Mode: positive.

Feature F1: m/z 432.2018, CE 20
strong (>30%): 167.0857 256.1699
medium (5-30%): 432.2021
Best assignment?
Best ion formula, uncertain: C23H30NO7+. Confidence 0.66.
Peak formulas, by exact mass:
  167.0857: C13H11+
  256.1699: C17H22NO+
  432.2021: C23H30NO7+ (precursor)

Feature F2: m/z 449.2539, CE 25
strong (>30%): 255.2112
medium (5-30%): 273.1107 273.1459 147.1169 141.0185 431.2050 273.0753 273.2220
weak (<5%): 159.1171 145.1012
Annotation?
Best ion formula, uncertain: C25H37O7+. Confidence 0.90.
Peak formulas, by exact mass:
  141.0185: C6H5O4+
  145.1012: C11H13+
  147.1169: C11H15+
  159.1171: C12H15+
  255.2112: C19H27+
  273.2220: C19H29O+

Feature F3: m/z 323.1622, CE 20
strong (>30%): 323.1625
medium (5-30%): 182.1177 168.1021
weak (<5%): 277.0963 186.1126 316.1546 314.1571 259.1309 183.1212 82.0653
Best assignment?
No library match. Formula: undetermined. Small ions: 168.1021 C9H14NO2+, 82.0653 C5H8N+.

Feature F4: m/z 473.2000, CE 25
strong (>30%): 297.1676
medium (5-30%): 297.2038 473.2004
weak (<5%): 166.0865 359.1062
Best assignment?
Best ion formula, uncertain: C20H34NaO11+. Confidence 0.66.
Peak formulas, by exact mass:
  297.1676: C14H26NaO5+
  297.2038: C15H30NaO4+
  473.2004: C20H34NaO11+ (precursor)

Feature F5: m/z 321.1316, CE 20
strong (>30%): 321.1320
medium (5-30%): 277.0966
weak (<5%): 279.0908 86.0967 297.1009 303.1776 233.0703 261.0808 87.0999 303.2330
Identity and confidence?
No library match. Formula: undetermined. Small ions: 86.0967 C5H12N+.

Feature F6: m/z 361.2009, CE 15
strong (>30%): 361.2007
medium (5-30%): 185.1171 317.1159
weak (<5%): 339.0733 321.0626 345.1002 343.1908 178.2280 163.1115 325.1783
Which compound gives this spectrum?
Likely formula C21H28O5 ([M+H]+, ion C21H29O5+). Confidence 0.70.
Peak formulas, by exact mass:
  163.1115: C11H15O+
  185.1171: C10H17O3+
  343.1908: C21H27O4+ loss of H2O
  361.2007: C21H29O5+ (precursor)
Structure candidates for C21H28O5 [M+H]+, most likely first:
  Cortisone, CC12CCC(=O)C=C1CCC1C2C(=O)CC2(C)C1CCC2(O)C(=O)CO: 0.13
  Aldosterone, CC12CCC(=O)C=C1CCC1C2C(O)CC2(C=O)C(C(=O)CO)CCC12: 0.09
  aldosterone hemiacetal, CC12CCC(=O)C=C1CCC1C2C2CC3(C(O)O2)C(C(=O)CO)CCC13: 0.06
  CC12C(=CC(=O)CC1O)CCC1C3CCC(C(=O)CO)C3(C=O)CCC12: 0.04
  none of these: 0.68

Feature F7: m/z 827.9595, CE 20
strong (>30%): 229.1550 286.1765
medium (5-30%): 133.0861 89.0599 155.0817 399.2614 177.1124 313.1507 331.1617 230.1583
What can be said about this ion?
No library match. Formula: undetermined. Small ions: 155.0817 C7H11N2O2+, 133.0861 C6H13O3+, 89.0599 C4H9O2+.

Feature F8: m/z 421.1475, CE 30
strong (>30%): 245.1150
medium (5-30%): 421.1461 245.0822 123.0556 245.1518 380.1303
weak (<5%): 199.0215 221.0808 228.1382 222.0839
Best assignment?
Likely formula C19H26O9 ([M+Na]+, ion C19H26NaO9+). Confidence 0.72.
Peak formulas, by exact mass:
  199.0215: C6H8NaO6+
  245.0822: C14H13O4+
  245.1150: C13H18NaO3+
  245.1518: C14H22NaO2+
  421.1461: C19H26NaO9+ (precursor)

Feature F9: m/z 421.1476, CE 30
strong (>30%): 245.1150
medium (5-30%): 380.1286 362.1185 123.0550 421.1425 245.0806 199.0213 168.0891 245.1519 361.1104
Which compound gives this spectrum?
Best ion formula, uncertain: C19H26NaO9+. Confidence 0.57.
Peak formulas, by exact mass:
  199.0213: C6H8NaO6+
  245.0806: C14H13O4+
  245.1150: C13H18NaO3+
  245.1519: C14H22NaO2+

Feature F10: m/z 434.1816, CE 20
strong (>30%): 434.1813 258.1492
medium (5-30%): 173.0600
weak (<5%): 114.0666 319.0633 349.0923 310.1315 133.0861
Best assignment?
Likely formula C22H27NO8 ([M+H]+, ion C22H28NO8+). Likely class: Organooxygen compounds. A better scan would help confirm this. Confidence 0.78.
Peak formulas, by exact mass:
  173.0600: C11H9O2+
  258.1492: C16H20NO2+
  434.1813: C22H28NO8+ (precursor)
Structure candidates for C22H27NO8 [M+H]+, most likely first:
  O=C(O)C1OC(Oc2ccc(C=CC=CC(=O)N3CCCCC3)cc2)C(O)C(O)C1O (in silico): 0.10
  none of these: 0.90

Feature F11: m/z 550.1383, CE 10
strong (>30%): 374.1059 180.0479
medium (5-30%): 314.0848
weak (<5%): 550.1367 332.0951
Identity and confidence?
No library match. Tentative formulas, best first: C25H28NO11S+ 0.83. If C25H28NO11S+: fragment formulas: 374.1059 C19H20NO5S+, 314.0848 C17H16NO3S+, 180.0479 C9H10NOS+. Precursor loses C6H8O6 to 374.1059.

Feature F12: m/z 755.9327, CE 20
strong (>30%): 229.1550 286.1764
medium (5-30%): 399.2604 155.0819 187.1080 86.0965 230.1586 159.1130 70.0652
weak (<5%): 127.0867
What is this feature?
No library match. Formula: undetermined. Small ions: 159.1130 C7H15N2O2+, 155.0819 C7H11N2O2+, 86.0965 C5H12N+, 70.0652 C4H8N+.

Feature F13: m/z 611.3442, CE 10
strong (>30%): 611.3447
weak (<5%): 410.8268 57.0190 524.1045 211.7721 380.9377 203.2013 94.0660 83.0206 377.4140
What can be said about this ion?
Best ion formula, uncertain: C33H47N4O7+. A better scan would help confirm this.

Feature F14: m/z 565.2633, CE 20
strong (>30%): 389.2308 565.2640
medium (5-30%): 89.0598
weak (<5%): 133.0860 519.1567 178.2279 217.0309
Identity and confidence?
Best ion formula, uncertain: C27H42NaO11+. A better scan would help confirm this. Confidence 0.77.
Peak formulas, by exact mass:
  89.0598: C4H9O2+
  389.2308: C21H34NaO5+
  565.2640: C27H42NaO11+ (precursor)

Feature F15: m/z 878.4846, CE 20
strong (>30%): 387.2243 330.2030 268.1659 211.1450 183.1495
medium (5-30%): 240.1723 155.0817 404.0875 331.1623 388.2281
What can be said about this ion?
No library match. Formula: undetermined. Small ions: 155.0817 C7H11N2O2+.

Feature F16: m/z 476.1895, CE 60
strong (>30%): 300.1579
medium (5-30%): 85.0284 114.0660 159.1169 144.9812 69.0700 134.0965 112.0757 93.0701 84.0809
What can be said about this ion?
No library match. Formula: undetermined. Precursor loses C6H8O6 to 300.1579. Small ions: 159.1169 C12H15+, 134.0965 C9H12N+, 114.0660 C4H8N3O+, 112.0757 C6H10NO+, 93.0701 C7H9+, 85.0284 C4H5O2+, 84.0809 C5H10N+, 69.0700 C5H9+.

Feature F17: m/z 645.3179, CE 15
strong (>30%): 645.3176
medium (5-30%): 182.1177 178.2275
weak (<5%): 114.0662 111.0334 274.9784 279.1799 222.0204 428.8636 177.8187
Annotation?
Composition C37H45N2O8+; not identified further. A better scan would help confirm this.

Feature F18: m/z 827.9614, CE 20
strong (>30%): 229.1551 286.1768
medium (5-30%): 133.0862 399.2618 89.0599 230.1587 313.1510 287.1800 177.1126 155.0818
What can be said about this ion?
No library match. Formula: undetermined. Small ions: 155.0818 C7H11N2O2+, 133.0862 C6H13O3+, 89.0599 C4H9O2+.

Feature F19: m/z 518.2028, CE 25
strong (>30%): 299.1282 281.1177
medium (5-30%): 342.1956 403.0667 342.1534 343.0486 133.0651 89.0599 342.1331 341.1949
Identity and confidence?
Best ion formula, uncertain: C26H32NO10+. Confidence 0.80.
Peak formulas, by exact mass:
  89.0599: C4H9O2+
  133.0651: C9H9O+
  281.1177: C18H17O3+
  299.1282: C18H19O4+
  403.0667: C19H15O10+

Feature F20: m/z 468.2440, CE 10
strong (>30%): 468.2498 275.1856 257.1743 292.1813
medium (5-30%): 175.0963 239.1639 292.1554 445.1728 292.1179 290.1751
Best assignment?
Likely formula C20H34O11 ([M+NH4]+, ion C20H38NO11+). A better scan would help confirm this. Confidence 0.92.
Peak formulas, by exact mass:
  175.0963: C8H15O4+
  239.1639: C14H23O3+
  257.1743: C14H25O4+
  275.1856: C14H27O5+
  290.1751: C17H24NO3+
  468.2498: C20H38NO11+ (precursor)

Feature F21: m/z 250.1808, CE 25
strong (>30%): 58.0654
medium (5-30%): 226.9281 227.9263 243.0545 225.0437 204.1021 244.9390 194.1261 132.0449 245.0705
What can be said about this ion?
[M+H]+ of C15H23NO2; best candidate, uncertain: N,O-Desmethyltramadol, CN(C)CC1CCCCC1(O)c1cccc(O)c1. Confidence 0.67.
Peak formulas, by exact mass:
  58.0654: C3H8N+
  132.0449: C8H6NO+
Structure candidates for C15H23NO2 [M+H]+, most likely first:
  N,O-Desmethyltramadol, CN(C)CC1CCCCC1(O)c1cccc(O)c1: 0.67
  none of these: 0.33

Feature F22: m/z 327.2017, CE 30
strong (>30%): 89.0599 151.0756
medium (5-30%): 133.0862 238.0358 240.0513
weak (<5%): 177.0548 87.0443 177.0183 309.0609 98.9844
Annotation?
[M+H]+ of C14H30O8; best candidate, uncertain: heptaethylene glycol, OCCOCCOCCOCCOCCOCCOCCO. Likely class: Organooxygen compounds. Confidence 0.62.
Peak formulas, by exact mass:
  89.0599: C4H9O2+
  133.0862: C6H13O3+
  151.0756: C9H11O2+
Structure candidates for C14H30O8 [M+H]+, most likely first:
  heptaethylene glycol, OCCOCCOCCOCCOCCOCCOCCO: 0.62
  none of these: 0.38

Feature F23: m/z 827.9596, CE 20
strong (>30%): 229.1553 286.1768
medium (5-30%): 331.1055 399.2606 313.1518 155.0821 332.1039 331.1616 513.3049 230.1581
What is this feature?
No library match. Formula: undetermined. Small ions: 155.0821 C7H11N2O2+.

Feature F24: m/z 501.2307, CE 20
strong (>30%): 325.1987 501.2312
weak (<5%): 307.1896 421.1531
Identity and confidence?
Likely formula C22H38O11 ([M+Na]+, ion C22H38NaO11+). Confidence 0.88.
Peak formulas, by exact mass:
  325.1987: C16H30NaO5+
  501.2312: C22H38NaO11+ (precursor)

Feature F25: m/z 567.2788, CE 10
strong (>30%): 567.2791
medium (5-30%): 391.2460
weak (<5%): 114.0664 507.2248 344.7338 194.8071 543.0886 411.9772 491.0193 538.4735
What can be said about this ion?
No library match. Formula: undetermined. Precursor loses C6H8O6 to 391.2460. Small ions: 114.0664 C4H8N3O+.

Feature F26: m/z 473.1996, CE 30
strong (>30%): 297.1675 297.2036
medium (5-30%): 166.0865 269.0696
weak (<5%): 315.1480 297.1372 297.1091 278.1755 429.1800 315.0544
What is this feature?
Likely formula C20H34O11 ([M+Na]+, ion C20H34NaO11+). Confidence 0.80.
Peak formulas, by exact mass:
  297.1675: C14H26NaO5+
  297.2036: C15H30NaO4+

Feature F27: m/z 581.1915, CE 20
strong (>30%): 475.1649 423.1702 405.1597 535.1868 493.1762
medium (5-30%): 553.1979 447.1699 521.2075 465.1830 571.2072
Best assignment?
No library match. Tentative formulas, best first: C25H33N4O10S+ 0.32. Precursor loses CO to 553.1979, CH2O2 to 535.1868, C6H8O6 to 405.1597.

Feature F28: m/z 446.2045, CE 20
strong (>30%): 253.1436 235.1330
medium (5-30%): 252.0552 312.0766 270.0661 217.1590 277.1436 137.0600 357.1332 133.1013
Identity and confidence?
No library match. Formula: undetermined. Small ions: 137.0600 C8H9O2+, 133.1013 C10H13+.

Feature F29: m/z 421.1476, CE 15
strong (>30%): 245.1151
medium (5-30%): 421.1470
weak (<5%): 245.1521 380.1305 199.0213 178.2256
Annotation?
Likely formula C19H26O9 ([M+Na]+, ion C19H26NaO9+). Confidence 0.74.
Peak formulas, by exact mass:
  245.1151: C13H18NaO3+
  421.1470: C19H26NaO9+ (precursor)

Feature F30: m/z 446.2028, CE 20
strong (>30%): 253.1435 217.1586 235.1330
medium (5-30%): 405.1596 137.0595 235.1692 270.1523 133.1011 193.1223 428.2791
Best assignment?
Likely formula C20H28O10 ([M+NH4]+, ion C20H32NO10+). A better scan would help confirm this. Confidence 0.92.
Peak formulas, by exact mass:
  133.1011: C10H13+
  137.0595: C8H9O2+
  193.1223: C12H17O2+
  217.1586: C15H21O+
  235.1330: C14H19O3+
  235.1692: C15H23O2+
  253.1435: C14H21O4+

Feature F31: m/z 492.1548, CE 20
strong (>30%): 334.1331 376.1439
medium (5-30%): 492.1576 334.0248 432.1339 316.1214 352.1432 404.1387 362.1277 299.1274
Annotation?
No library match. Tentative formulas, best first: C22H27N3O8P+ 0.09. Precursor loses C2H4O2 to 432.1339.

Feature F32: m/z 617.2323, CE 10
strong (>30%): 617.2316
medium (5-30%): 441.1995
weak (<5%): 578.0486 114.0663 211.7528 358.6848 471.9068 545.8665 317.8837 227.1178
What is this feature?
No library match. Formula: undetermined. Precursor loses C6H8O6 to 441.1995. Small ions: 114.0663 C4H8N3O+.

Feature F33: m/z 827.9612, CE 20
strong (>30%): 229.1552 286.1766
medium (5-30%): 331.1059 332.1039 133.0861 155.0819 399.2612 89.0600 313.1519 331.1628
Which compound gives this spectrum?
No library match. Formula: undetermined. Small ions: 155.0819 C7H11N2O2+, 133.0861 C6H13O3+, 89.0600 C4H9O2+.

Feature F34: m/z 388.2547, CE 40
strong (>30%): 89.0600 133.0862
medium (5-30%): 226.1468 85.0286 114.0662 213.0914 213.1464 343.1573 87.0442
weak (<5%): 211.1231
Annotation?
Likely Octaethylene glycol, OCCOCCOCCOCCOCCOCCOCCOCCO (C16H34O9, [M+NH4]+). Confidence 0.83.
Peak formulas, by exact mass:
  85.0286: C4H5O2+
  87.0442: C4H7O2+
  89.0600: C4H9O2+ from *CCOCCO
  133.0862: C6H13O3+ from *CCOCCOCCO
Structure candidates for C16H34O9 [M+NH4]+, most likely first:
  Octaethylene glycol, OCCOCCOCCOCCOCCOCCOCCOCCO: 0.83
  none of these: 0.17

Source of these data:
Study organism: Homo sapiens
Project: Recurrent unidentified spectra of human urine (consensus spectra)
